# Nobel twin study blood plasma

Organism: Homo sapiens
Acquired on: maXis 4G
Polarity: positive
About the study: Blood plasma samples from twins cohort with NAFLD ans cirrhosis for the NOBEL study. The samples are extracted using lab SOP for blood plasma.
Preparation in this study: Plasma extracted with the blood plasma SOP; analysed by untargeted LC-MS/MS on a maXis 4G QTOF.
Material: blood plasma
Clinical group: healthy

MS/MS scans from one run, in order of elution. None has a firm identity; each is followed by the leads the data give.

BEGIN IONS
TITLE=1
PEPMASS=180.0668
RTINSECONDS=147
105.0346 100 C7H5O+ benzoyl
121.0531 12 C7H7NO+•
139.9684 9
113.9616 9
157.0485 8
122.0715 8
106.0384 7
132.0010 6
111.0424 6
107.0363 6
157.9754 6
135.1063 5
168.9993 5
169.1322 5
137.9866 5
116.9297 5
104.0825 4
116.0707 4
115.0056 4
84.9607 4
140.9866 4
132.9701 3
END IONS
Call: [M+H]+ of C9H9NO3, probably Hippuric acid, O=C(O)CNC(=O)c1ccccc1. A better scan would help confirm this. Estimated probability 0.73.
Candidates for C9H9NO3 [M+H]+, with the chance of each: 0.73 Hippuric acid, O=C(O)CNC(=O)c1ccccc1; 0.27 not listed

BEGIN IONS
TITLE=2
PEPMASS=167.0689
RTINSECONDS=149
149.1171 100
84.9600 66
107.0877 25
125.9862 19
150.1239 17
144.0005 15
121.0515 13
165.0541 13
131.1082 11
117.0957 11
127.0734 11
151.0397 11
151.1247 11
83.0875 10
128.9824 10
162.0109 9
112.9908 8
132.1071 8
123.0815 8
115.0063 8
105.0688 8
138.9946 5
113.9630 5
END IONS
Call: No confident formula. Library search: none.

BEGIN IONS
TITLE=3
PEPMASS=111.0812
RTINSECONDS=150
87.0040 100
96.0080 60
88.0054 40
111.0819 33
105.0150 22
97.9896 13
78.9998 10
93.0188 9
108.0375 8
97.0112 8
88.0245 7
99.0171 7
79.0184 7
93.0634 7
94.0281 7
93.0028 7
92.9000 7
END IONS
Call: Best ion formula, uncertain: C7H11O+. A better scan would help confirm this. Much of the strong signal is not assigned to this ion.

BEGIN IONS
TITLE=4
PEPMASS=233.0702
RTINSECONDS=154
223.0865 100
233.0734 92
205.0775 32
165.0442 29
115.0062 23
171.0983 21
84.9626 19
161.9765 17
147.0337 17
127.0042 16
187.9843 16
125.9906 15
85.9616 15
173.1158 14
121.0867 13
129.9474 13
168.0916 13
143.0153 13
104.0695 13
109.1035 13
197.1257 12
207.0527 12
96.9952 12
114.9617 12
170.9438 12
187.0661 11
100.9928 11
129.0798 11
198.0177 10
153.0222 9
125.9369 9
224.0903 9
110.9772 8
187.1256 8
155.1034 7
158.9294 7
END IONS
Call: Neutral losses: CH2O2 to 187.0661. Small ions: 121.0867 C5H13O3+. No confident formula. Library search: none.

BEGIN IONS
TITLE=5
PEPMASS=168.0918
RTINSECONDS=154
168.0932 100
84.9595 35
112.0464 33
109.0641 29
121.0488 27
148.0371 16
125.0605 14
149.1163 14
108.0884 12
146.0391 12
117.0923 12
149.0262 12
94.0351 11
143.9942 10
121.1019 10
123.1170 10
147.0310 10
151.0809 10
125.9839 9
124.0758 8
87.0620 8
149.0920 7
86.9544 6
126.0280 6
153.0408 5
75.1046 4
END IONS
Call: Small ions: 125.0605 C7H9O2+. No confident formula. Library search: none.

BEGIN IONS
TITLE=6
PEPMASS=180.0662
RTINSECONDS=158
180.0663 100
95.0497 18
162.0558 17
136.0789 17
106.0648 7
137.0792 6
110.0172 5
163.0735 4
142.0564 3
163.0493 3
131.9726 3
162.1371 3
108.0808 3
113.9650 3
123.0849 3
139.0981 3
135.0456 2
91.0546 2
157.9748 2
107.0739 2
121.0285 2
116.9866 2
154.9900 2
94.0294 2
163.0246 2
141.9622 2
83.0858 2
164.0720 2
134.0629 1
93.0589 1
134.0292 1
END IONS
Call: Ion C9H10NO3+, likely [M+H]+ of C9H9NO3; structure open.

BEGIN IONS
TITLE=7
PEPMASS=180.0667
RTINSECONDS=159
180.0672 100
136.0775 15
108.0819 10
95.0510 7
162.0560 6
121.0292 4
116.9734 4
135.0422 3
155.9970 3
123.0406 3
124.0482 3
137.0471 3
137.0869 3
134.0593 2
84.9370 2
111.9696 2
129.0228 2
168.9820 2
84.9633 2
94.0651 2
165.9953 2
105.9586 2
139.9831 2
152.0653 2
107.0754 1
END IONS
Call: The ion is C9H10NO3+. A better scan would help confirm this.

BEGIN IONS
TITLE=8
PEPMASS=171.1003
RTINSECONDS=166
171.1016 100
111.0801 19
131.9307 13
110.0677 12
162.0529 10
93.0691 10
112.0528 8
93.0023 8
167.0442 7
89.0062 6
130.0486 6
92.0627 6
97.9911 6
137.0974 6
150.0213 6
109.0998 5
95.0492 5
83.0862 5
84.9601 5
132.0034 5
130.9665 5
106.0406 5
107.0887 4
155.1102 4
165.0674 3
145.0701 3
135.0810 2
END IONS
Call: Neutral losses: C2H4O2 to 111.0801. Small ions: 83.0862 C6H11+. No confident formula. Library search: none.
